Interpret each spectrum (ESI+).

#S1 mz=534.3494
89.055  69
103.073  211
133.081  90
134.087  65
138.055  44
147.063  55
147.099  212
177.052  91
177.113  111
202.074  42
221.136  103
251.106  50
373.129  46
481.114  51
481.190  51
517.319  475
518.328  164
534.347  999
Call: Ion formula probably C23H52NO12+. This scan alone may not settle the call. Elutes at 2.7 min.

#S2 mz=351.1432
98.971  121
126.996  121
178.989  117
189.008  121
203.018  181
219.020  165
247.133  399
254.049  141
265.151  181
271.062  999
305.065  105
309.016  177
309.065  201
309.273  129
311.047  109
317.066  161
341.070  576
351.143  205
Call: Ion formula probably C16H24NaO7+. This scan alone may not settle the call. Some main peaks are unassigned, so the spectrum may be mixed. Elutes at 2.7 min.

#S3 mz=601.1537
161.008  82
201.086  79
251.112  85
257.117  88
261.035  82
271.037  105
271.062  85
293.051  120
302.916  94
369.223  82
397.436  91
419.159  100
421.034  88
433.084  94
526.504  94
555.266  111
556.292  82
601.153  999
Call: Ion formula probably C27H30NaO14+. This scan alone may not settle the call. Estimated probability 0.84. Elutes at 2.7 min.
Structure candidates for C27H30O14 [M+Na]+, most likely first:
  Rhoifolin, CC1OC(OC2C(Oc3cc(O)c4c(=O)cc(-c5ccc(O)cc5)oc4c3)OC(CO)C(O)C2O)C(O)C(O)C1O 7%
  CC1OC(OCC2OC(Oc3cc(O)c4c(=O)c(O)c(-c5ccccc5)oc4c3)C(O)C(O)C2O)C(O)C(O)C1O 4%
  Isorhoifolin, CC1OC(OCC2OC(Oc3cc(O)c4c(=O)cc(-c5ccc(O)cc5)oc4c3)C(O)C(O)C2O)C(O)C(O)C1O 3%
  not listed 86%
Peak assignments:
  161.008 C5H5O6+
  251.112 C10H19O7+
  257.117 C16H17O3+
  261.035 C11H10NaO6+
  293.051 C10H13O10+
  433.084 C22H18NaO8+
  601.153 C27H30NaO14+ precursor

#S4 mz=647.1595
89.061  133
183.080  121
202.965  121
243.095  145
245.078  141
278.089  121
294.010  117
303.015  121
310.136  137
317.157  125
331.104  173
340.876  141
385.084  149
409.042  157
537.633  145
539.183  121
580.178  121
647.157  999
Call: Ion formula probably C28H32NaO16+. This scan alone may not settle the call. Estimated probability 0.88. Elutes at 2.7 min.
Structure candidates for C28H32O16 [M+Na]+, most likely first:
  COc1cc(-c2oc3cc(OC4OC(COC5OC(C)C(O)C(O)C5O)C(O)C(O)C4O)cc(O)c3c(=O)c2O)ccc1O 7%
  COc1ccc(-c2oc3cc(OC4OC(CO)C(O)C(O)C4OC4OC(C)C(O)C(O)C4O)cc(O)c3c(=O)c2O)cc1O 3%
  3'-Methoxy-3,5,4'-trihydroxyflavone-7-neohesperidoside, COc1cc(-c2oc3cc(OC4OC(CO)C(O)C(O)C4OC4OC(C)C(O)C(O)C4O)cc(O)c3c(=O)c2O)ccc1O 3%
  not listed 87%
Peak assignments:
  89.061 C4H9O2+
  183.080 C13H11O+
  202.965 C2H3O11+
  385.084 C9H21O16+
  409.042 C17H13O12+
  647.157 C28H32NaO16+ precursor

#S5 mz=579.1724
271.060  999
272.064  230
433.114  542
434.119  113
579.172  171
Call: [M+H]+ of C27H30O14; a weak lead is Isorhoifolin, CC1OC(OCC2OC(Oc3cc(O)c4c(=O)cc(-c5ccc(O)cc5)oc4c3)C(O)C(O)C2O)C(O)C(O)C1O or something close to it. Estimated probability 0.67. Elutes at 2.7 min.
Structure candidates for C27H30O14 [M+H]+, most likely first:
  Isorhoifolin, CC1OC(OCC2OC(Oc3cc(O)c4c(=O)cc(-c5ccc(O)cc5)oc4c3)C(O)C(O)C2O)C(O)C(O)C1O 67%
  not listed 33%
Peak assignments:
  271.060 C15H11O5+
  433.114 C21H21O10+
  579.172 C27H31O14+ precursor

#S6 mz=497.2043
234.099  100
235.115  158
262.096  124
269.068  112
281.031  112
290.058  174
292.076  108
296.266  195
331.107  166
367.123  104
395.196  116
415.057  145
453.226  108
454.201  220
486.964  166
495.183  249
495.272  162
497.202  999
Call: Ion formula probably C22H34NaO11+. Another ion of the same compound would help confirm this. Elutes at 2.7 min.

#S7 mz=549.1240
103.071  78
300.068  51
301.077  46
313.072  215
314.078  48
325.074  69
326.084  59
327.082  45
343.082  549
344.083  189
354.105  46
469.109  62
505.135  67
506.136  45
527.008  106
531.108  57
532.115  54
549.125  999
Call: Ion formula probably C25H25O14+. Estimated probability 0.82. Elutes at 2.7 min.
Peak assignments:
  301.077 C9H17O11+
  313.072 C17H13O6+
  325.074 C11H17O11+
  327.082 C18H15O6+
  343.082 C18H15O7+
  469.109 C24H21O10+
  505.135 C24H25O12+
  531.108 C25H23O13+
  549.125 C25H25O14+ precursor

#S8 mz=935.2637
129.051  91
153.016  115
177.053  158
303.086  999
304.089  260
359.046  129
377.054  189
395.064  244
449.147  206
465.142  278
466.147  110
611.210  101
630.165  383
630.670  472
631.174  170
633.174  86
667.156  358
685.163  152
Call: Ion formula probably C39H51O26+. This scan alone may not settle the call. Estimated probability 0.78. Elutes at 2.8 min.
Structure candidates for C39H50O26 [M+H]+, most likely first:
  CC1OC(OC2C(O)C(CO)OC(OCC3OC(Oc4c(-c5ccc(O)c(O)c5)oc5cc(O)cc(O)c5c4=O)C(O)C(O)C3O)C2O)C(O)C(OC2OC(CO)C(O)C(O)C2O)C1O 5%
  Quercetin 3-sophorotrioside 7-rhamnoside, CC1OC(Oc2cc(O)c3c(=O)c(OC4OC(CO)C(O)C(O)C4OC4OC(CO)C(O)C(O)C4OC4OC(CO)C(O)C(O)C4O)c(-c4ccc(O)c(O)c4)oc3c2)C(O)C(O)C1O 4%
  CC1OC(OCC2OC(OC3C(OC4C(Oc5c(-c6ccc(O)c(O)c6)oc6cc(O)cc(O)c6c5=O)OC(CO)C(O)C4O)OC(CO)C(O)C3O)C(O)C(O)C2O)C(O)C(O)C1O 3%
  CC1OC(OCC2OC(Oc3c(-c4ccc(O)c(O)c4)oc4cc(O)cc(O)c4c3=O)C(OC3OC(CO)C(O)C(O)C3OC3OC(CO)C(O)C(O)C3O)C(O)C2O)C(O)C(O)C1O 3%
  CC1OC(OCC2OC(Oc3c(-c4ccc(O)c(O)c4)oc4cc(OC5OC(CO)C(O)C(O)C5OC5OC(CO)C(O)C(O)C5O)cc(O)c4c3=O)C(O)C(O)C2O)C(O)C(O)C1O 3%
  not listed 82%
Peak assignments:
  177.053 C10H9O3+
  303.086 C16H15O6+
  377.054 C10H17O15+
  395.064 C10H19O16+
  611.210 C32H35O12+
  631.174 C23H35O20+
  667.156 C22H35O23+

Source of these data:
Sample origin: Citrus sinensis
Instrument: maXis 4G
This injection: material: leaf; extract: ethanol (100%)
Dataset: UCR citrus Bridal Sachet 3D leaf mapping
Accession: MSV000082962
